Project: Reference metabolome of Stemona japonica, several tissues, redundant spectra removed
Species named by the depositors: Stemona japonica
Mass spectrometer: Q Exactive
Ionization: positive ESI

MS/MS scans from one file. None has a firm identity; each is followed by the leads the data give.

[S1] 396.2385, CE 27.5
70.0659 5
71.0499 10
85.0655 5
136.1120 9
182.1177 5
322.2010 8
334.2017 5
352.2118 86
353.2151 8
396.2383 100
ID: Tentative composition C21H34NO6+.
Annotated peaks: 396.2383 = precursor; 352.2118 = C19H30NO5+ (C2H4O lost); 334.2017 = C19H28NO4+ (C2H6O2 lost); 322.2010 = C18H28NO4+ (C3H6O2 lost); 182.1177 = C10H16NO2+; 136.1120 = C9H14N+; 85.0655 = C5H9O+; 71.0499 = C4H7O+; 70.0659 = C4H8N+

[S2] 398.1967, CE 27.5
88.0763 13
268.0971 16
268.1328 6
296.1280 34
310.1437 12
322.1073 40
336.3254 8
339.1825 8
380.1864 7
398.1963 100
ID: Tentative composition C23H28NO5+.
Annotated peaks: 398.1963 = precursor; 380.1864 = C23H26NO4+ (H2O lost); 339.1825 = C21H25NO3+•; 310.1437 = C19H20NO3+ (C4H8O2 lost); 296.1280 = C18H18NO3+ (C5H10O2 lost); 268.1328 = C17H18NO2+ (C6H10O3 lost); 268.0971 = C16H14NO3+ (C7H14O2 lost); 88.0763 = C4H10NO+

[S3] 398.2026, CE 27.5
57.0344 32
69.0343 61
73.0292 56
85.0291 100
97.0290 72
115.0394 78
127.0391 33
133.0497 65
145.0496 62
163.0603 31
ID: [M+NH4]+ of C16H28O10; a weak lead is 3-Methyl-3-butenyl apiosyl-(1->6)-glucoside, C=C(C)CCOC1OC(COC2OCC(O)(CO)C2O)C(O)C(O)C1O or something close to it.
Annotated peaks: 163.0603 = C6H11O5+; 145.0496 = C6H9O4+; 133.0497 = C5H9O4+; 127.0391 = C6H7O3+; 115.0394 = C5H7O3+; 97.0290 = C5H5O2+; 85.0291 = C4H5O2+; 73.0292 = C3H5O2+; 69.0343 = C4H5O+; 57.0344 = C3H5O+
Possible structures for C16H28O10 [M+NH4]+ (probability): 3-Methyl-3-butenyl apiosyl-(1->6)-glucoside, C=C(C)CCOC1OC(COC2OCC(O)(CO)C2O)C(O)C(O)C1O (10%); other (90%)

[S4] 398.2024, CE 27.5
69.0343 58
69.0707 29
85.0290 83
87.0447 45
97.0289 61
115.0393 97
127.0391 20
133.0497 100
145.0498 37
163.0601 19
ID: [M+NH4]+ of C16H28O10; a weak lead is 3-Methyl-3-butenyl apiosyl-(1->6)-glucoside, C=C(C)CCOC1OC(COC2OCC(O)(CO)C2O)C(O)C(O)C1O or something close to it.
Annotated peaks: 163.0601 = C6H11O5+; 145.0498 = C6H9O4+; 133.0497 = C5H9O4+; 127.0391 = C6H7O3+; 115.0393 = C5H7O3+; 97.0289 = C5H5O2+; 87.0447 = C4H7O2+; 85.0290 = C4H5O2+; 69.0707 = C5H9+; 69.0343 = C4H5O+
Possible structures for C16H28O10 [M+NH4]+ (probability): 3-Methyl-3-butenyl apiosyl-(1->6)-glucoside, C=C(C)CCOC1OC(COC2OCC(O)(CO)C2O)C(O)C(O)C1O (10%); other (90%)

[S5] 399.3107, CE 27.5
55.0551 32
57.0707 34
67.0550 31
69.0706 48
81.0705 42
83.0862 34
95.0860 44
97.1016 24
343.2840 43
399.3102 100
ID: Tentative composition C23H43O5+.
Annotated peaks: 399.3102 = precursor; 343.2840 = C20H39O4+ (C3H4O lost); 97.1016 = C7H13+; 95.0860 = C7H11+; 83.0862 = C6H11+; 81.0705 = C6H9+; 69.0706 = C5H9+; 67.0550 = C5H7+; 57.0707 = C4H9+; 55.0551 = C4H7+
Possible structures for C23H42O5 [M+H]+ (probability): 20-(oxiran-2-ylmethoxy)-20-oxoicosanoic acid, O=C(O)CCCCCCCCCCCCCCCCCCC(=O)OCC1CO1 (6%); other (94%)

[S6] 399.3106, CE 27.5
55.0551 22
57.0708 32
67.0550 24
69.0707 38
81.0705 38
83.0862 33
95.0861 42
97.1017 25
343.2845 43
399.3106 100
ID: Tentative composition C23H43O5+.
Annotated peaks: 399.3106 = precursor; 343.2845 = C20H39O4+ (C3H4O lost); 97.1017 = C7H13+; 95.0861 = C7H11+; 83.0862 = C6H11+; 81.0705 = C6H9+; 69.0707 = C5H9+; 67.0550 = C5H7+; 57.0708 = C4H9+; 55.0551 = C4H7+
Possible structures for C23H42O5 [M+H]+ (probability): 20-(oxiran-2-ylmethoxy)-20-oxoicosanoic acid, O=C(O)CCCCCCCCCCCCCCCCCCC(=O)OCC1CO1 (6%); other (94%)

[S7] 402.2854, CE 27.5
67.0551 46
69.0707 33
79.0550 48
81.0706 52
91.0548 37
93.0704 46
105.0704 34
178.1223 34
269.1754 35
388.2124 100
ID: Composition C21H40NO6+; not identified further.
Annotated peaks: 269.1754 = C15H25O4+ (C6H15NO2 lost); 178.1223 = C11H16NO+; 105.0704 = C8H9+; 93.0704 = C7H9+; 91.0548 = C7H7+; 81.0706 = C6H9+; 79.0550 = C6H7+; 69.0707 = C5H9+; 67.0551 = C5H7+

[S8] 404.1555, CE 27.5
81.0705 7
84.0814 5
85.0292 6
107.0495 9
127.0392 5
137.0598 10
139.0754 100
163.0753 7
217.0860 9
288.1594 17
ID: Tentative composition C17H26NO10+.
Annotated peaks: 217.0860 = C13H13O3+ (C4H13NO7 lost); 163.0753 = C10H11O2+; 139.0754 = C8H11O2+; 137.0598 = C8H9O2+; 127.0392 = C6H7O3+; 107.0495 = C7H7O+; 85.0292 = C4H5O2+; 81.0705 = C6H9+

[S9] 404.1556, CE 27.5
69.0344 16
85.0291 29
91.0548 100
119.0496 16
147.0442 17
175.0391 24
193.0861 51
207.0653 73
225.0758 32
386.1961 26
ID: Tentative composition C17H26NO10+.
Annotated peaks: 225.0758 = C11H13O5+ (C6H13NO5 lost); 207.0653 = C11H11O4+ (C6H15NO6 lost); 193.0861 = C11H13O3+; 175.0391 = C10H7O3+; 147.0442 = C9H7O2+; 119.0496 = C8H7O+; 91.0548 = C7H7+; 85.0291 = C4H5O2+; 69.0344 = C4H5O+
Possible structures for C17H22O10 [M+NH4]+ (probability): Sinapoylhexoside, COc1cc(C=CC(=O)OC2OC(CO)C(O)C(O)C2O)cc(OC)c1O (31%); COc1cc(C=CC(=O)OC2C(CO)OC(O)C(O)C2O)cc(OC)c1O (3%); other (66%)

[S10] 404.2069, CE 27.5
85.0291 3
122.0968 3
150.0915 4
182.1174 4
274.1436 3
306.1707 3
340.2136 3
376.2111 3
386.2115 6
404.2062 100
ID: Tentative composition C22H30NO6+.
Annotated peaks: 404.2062 = precursor; 376.2111 = C21H30NO5+ (CO lost); 306.1707 = C17H24NO4+ (C5H6O2 lost); 274.1436 = C16H20NO3+ (C6H10O3 lost); 182.1174 = C10H16NO2+; 150.0915 = C9H12NO+; 122.0968 = C8H12N+; 85.0291 = C4H5O2+

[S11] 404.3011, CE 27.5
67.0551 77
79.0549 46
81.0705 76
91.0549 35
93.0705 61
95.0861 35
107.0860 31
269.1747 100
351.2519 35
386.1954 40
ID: Composition C21H42NO6+; not identified further.
Annotated peaks: 351.2519 = C21H35O4+ (2 H2O + NH3 lost); 107.0860 = C8H11+; 95.0861 = C7H11+; 93.0705 = C7H9+; 91.0549 = C7H7+; 81.0705 = C6H9+; 79.0549 = C6H7+; 67.0551 = C5H7+

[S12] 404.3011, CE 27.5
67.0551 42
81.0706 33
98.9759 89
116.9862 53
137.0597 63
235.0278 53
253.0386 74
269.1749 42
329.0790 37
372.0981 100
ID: Tentative composition C21H42NO6+. Much of the strong signal is not assigned to this ion.

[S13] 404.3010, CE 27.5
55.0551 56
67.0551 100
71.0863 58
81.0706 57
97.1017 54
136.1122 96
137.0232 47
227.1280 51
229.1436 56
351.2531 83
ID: Fragments with one fitting formula: 136.1122 C9H14N+, 97.1017 C7H13+. No confident formula. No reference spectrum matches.

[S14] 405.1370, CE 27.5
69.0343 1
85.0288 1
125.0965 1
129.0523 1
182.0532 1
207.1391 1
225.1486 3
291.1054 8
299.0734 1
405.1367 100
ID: Fragments with one fitting formula: 125.0965 C8H13O+, 85.0288 C4H5O2+. No confident formula. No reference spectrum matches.

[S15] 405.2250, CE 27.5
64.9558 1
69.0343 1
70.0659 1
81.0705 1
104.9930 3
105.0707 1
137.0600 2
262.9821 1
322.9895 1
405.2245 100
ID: Fragments with one fitting formula: 137.0600 C8H9O2+. No confident formula. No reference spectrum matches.

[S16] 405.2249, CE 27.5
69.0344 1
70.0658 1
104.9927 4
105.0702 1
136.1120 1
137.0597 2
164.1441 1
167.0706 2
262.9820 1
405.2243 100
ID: Fragments with one fitting formula: 167.0706 C9H11O3+, 136.1120 C9H14N+, 105.0702 C8H9+. No confident formula. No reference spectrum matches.

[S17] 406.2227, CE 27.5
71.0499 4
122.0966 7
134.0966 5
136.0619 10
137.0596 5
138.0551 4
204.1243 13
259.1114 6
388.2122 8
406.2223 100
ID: Precursor loses H2O to 388.2122. Fragments with one fitting formula: 138.0551 C7H8NO2+, 136.0619 C5H6N5+, 134.0966 C9H12N+, 122.0966 C8H12N+. No confident formula. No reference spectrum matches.

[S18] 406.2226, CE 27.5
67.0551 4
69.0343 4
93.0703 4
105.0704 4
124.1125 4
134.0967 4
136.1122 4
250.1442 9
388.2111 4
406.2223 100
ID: Likely formula C22H31NO6 ([M+H]+, ion C22H32NO6+).
Annotated peaks: 406.2223 = precursor; 388.2111 = C22H30NO5+ (H2O lost); 250.1442 = C14H20NO3+ (C8H12O3 lost); 136.1122 = C9H14N+; 134.0967 = C9H12N+; 124.1125 = C8H14N+; 105.0704 = C8H9+; 93.0703 = C7H9+; 69.0343 = C4H5O+; 67.0551 = C5H7+

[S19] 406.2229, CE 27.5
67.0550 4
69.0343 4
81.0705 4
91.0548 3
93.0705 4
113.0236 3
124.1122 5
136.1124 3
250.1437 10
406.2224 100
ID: Likely formula C22H31NO6 ([M+H]+, ion C22H32NO6+).
Annotated peaks: 406.2224 = precursor; 250.1437 = C14H20NO3+ (C8H12O3 lost); 136.1124 = C9H14N+; 124.1122 = C8H14N+; 113.0236 = C5H5O3+; 93.0705 = C7H9+; 91.0548 = C7H7+; 81.0705 = C6H9+; 69.0343 = C4H5O+; 67.0550 = C5H7+

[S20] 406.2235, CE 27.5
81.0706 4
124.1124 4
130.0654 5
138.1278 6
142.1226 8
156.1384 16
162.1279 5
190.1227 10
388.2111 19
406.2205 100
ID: Formula candidates: C22H32NO6+ (score 0.73, explains 80%). The first would be C22H31NO6 as [M+H]+. If C22H32NO6+: assigned ions: 388.2111 C22H30NO5+, 190.1227 C12H16NO+, 162.1279 C11H16N+, 156.1384 C9H18NO+, 142.1226 C8H16NO+, 138.1278 C9H16N+, 130.0654 C9H8N+, 124.1124 C8H14N+, 81.0706 C6H9+. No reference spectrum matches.

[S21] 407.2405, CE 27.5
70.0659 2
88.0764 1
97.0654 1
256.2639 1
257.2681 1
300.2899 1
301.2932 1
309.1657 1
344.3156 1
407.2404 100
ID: Fragments with one fitting formula: 97.0654 C6H9O+. No confident formula. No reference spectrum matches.

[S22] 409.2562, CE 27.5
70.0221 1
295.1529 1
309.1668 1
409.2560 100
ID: Tentative composition C21H38NaO6+.

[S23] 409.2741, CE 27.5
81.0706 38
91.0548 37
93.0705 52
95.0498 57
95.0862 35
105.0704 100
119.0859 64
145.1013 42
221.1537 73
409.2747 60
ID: Likely formula C27H36O3 ([M+H]+, ion C27H37O3+).
Annotated peaks: 409.2747 = precursor; 221.1537 = C14H21O2+ (C13H16O lost); 145.1013 = C11H13+; 119.0859 = C9H11+; 105.0704 = C8H9+; 95.0862 = C7H11+; 95.0498 = C6H7O+; 93.0705 = C7H9+; 91.0548 = C7H7+; 81.0706 = C6H9+
Possible structures for C27H36O3 [M+H]+ (probability): Apo-10'-violaxanthal, CC(C=CC=O)=CC=CC=C(C)C=CC=C(C)C=CC12OC1(C)CC(O)CC2(C)C (23%); CC(C=CC=O)=CC=CC=C(C)C=CC=C(C)C1C=C2C(C)(C)CC(O)CC2(C)O1 (in silico) (5%); CC(=O)CCCC(C)(C)C(=O)C=CC(C)=CC=CC(C)=CC=CC=C(C)C=CC=O (3%); other (69%)

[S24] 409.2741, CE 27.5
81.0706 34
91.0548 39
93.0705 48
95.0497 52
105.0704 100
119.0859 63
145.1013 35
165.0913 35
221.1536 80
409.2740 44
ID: Likely formula C27H36O3 ([M+H]+, ion C27H37O3+).
Annotated peaks: 409.2740 = precursor; 221.1536 = C14H21O2+ (C13H16O lost); 165.0913 = C10H13O2+; 145.1013 = C11H13+; 119.0859 = C9H11+; 105.0704 = C8H9+; 95.0497 = C6H7O+; 93.0705 = C7H9+; 91.0548 = C7H7+; 81.0706 = C6H9+
Possible structures for C27H36O3 [M+H]+ (probability): Apo-10'-violaxanthal, CC(C=CC=O)=CC=CC=C(C)C=CC=C(C)C=CC12OC1(C)CC(O)CC2(C)C (23%); CC(C=CC=O)=CC=CC=C(C)C=CC=C(C)C1C=C2C(C)(C)CC(O)CC2(C)O1 (in silico) (5%); CC(=O)CCCC(C)(C)C(=O)C=CC(C)=CC=CC(C)=CC=CC=C(C)C=CC=O (3%); other (69%)

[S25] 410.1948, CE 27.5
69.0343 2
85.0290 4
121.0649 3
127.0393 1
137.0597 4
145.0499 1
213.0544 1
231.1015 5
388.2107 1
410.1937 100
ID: Fragments with one fitting formula: 145.0499 C6H9O4+, 127.0393 C6H7O3+, 121.0649 C8H9O+, 85.0290 C4H5O2+. Formula candidates: C24H28NO5+ (score 0.11, explains 79%). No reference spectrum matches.

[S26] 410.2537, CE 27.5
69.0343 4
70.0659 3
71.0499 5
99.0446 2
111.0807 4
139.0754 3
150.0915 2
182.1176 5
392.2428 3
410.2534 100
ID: Likely formula C22H35NO6 ([M+H]+, ion C22H36NO6+).
Annotated peaks: 410.2534 = precursor; 392.2428 = C22H34NO5+ (H2O lost); 182.1176 = C10H16NO2+; 150.0915 = C9H12NO+; 139.0754 = C8H11O2+; 111.0807 = C7H11O+; 99.0446 = C5H7O2+; 71.0499 = C4H7O+; 70.0659 = C4H8N+; 69.0343 = C4H5O+

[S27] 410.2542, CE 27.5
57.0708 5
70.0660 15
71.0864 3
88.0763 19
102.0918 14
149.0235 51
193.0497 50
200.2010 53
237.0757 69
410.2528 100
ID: Likely formula C22H35NO6 ([M+H]+, ion C22H36NO6+).
Annotated peaks: 410.2528 = precursor; 237.0757 = C12H13O5+ (C10H23NO lost); 200.2010 = C12H26NO+; 193.0497 = C10H9O4+; 149.0235 = C8H5O3+; 102.0918 = C5H12NO+; 88.0763 = C4H10NO+; 71.0864 = C5H11+; 70.0660 = C4H8N+; 57.0708 = C4H9+
Possible structures for C22H35NO6 [M+H]+ (probability): CCCCCCCCN(CCO)CCOC(=O)c1ccc(C(=O)OCCO)cc1 (in silico) (16%); other (84%)

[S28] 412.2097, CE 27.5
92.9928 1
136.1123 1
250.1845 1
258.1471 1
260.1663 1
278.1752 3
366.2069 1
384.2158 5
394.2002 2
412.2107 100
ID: Precursor loses H2O to 394.2002, CO to 384.2158. Formula candidates: C17H35NO8P+ (score 0.69, explains 58%). The first would be C17H34NO8P as [M+H]+. If C17H35NO8P+: main product ions: 394.2002 C17H33NO7P+, 384.2158 C16H35NO7P+, 278.1752 C16H24NO3+, 258.1471 C9H25NO5P+, 136.1123 C9H14N+. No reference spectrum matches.

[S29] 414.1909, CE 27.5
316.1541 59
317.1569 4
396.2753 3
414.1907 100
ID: Formula candidates: C23H28NO6+ (score 0.88, explains 68%). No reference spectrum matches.

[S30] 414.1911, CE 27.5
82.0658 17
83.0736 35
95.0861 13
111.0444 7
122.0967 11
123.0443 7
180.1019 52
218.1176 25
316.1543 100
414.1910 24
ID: Likely formula C23H27NO6 ([M+H]+, ion C23H28NO6+).
Annotated peaks: 414.1910 = precursor; 316.1543 = C18H22NO4+ (C5H6O2 lost); 218.1176 = C13H16NO2+ (C10H12O4 lost); 180.1019 = C10H14NO2+; 123.0443 = C7H7O2+; 122.0967 = C8H12N+; 111.0444 = C6H7O2+; 95.0861 = C7H11+; 82.0658 = C5H8N+
Possible structures for C23H27NO6 [M+H]+ (probability): COC1=C(C)C(=O)OC1=C1OC2=CCCN3C(C4C=C(C)C(=O)O4)CCC3C2C1C (in silico) (13%); other (87%)

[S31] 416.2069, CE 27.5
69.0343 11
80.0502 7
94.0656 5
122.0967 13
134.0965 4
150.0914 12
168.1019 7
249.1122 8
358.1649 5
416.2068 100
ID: [M+H]+ of C23H29NO6; a weak lead is COC1=C(C)C(=O)OC1=C1OC2=CCCN3C(C4CC(C)C(=O)O4)CCC3C2C1C or something close to it.
Annotated peaks: 416.2068 = precursor; 358.1649 = C20H24NO5+ (C3H6O lost); 249.1122 = C14H17O4+ (C9H13NO2 lost); 168.1019 = C9H14NO2+; 150.0914 = C9H12NO+; 134.0965 = C9H12N+; 122.0967 = C8H12N+; 94.0656 = C6H8N+; 80.0502 = C5H6N+; 69.0343 = C4H5O+
Possible structures for C23H29NO6 [M+H]+ (probability): COC1=C(C)C(=O)OC1=C1OC2=CCCN3C(C4CC(C)C(=O)O4)CCC3C2C1C (35%); COCCC=CC12C3CC4C5C(C)C(=C6OC(=O)C(C)=C6OC)OC5(O3)C1CCN42 (4%); other (61%)

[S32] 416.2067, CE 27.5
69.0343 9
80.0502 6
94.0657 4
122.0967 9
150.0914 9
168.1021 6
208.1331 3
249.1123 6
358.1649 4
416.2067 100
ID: [M+H]+ of C23H29NO6; a weak lead is COC1=C(C)C(=O)OC1=C1OC2=CCCN3C(C4CC(C)C(=O)O4)CCC3C2C1C or something close to it.
Annotated peaks: 416.2067 = precursor; 358.1649 = C20H24NO5+ (C3H6O lost); 249.1123 = C14H17O4+ (C9H13NO2 lost); 208.1331 = C12H18NO2+; 168.1021 = C9H14NO2+; 150.0914 = C9H12NO+; 122.0967 = C8H12N+; 94.0657 = C6H8N+; 80.0502 = C5H6N+; 69.0343 = C4H5O+
Possible structures for C23H29NO6 [M+H]+ (probability): COC1=C(C)C(=O)OC1=C1OC2=CCCN3C(C4CC(C)C(=O)O4)CCC3C2C1C (35%); COCCC=CC12C3CC4C5C(C)C(=C6OC(=O)C(C)=C6OC)OC5(O3)C1CCN42 (4%); other (61%)

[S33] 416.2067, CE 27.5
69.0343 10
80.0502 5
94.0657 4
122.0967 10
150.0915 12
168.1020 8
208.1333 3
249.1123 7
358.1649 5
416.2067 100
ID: [M+H]+ of C23H29NO6; a weak lead is COC1=C(C)C(=O)OC1=C1OC2=CCCN3C(C4CC(C)C(=O)O4)CCC3C2C1C or something close to it.
Annotated peaks: 416.2067 = precursor; 358.1649 = C20H24NO5+ (C3H6O lost); 249.1123 = C14H17O4+ (C9H13NO2 lost); 208.1333 = C12H18NO2+; 168.1020 = C9H14NO2+; 150.0915 = C9H12NO+; 122.0967 = C8H12N+; 94.0657 = C6H8N+; 80.0502 = C5H6N+; 69.0343 = C4H5O+
Possible structures for C23H29NO6 [M+H]+ (probability): COC1=C(C)C(=O)OC1=C1OC2=CCCN3C(C4CC(C)C(=O)O4)CCC3C2C1C (35%); COCCC=CC12C3CC4C5C(C)C(=C6OC(=O)C(C)=C6OC)OC5(O3)C1CCN42 (4%); other (61%)

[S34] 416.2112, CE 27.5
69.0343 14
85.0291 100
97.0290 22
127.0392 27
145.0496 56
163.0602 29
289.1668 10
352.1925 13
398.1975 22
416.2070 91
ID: Fragments with one fitting formula: 163.0602 C6H11O5+, 145.0496 C6H9O4+, 127.0392 C6H7O3+, 97.0290 C5H5O2+. No confident formula. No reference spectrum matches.
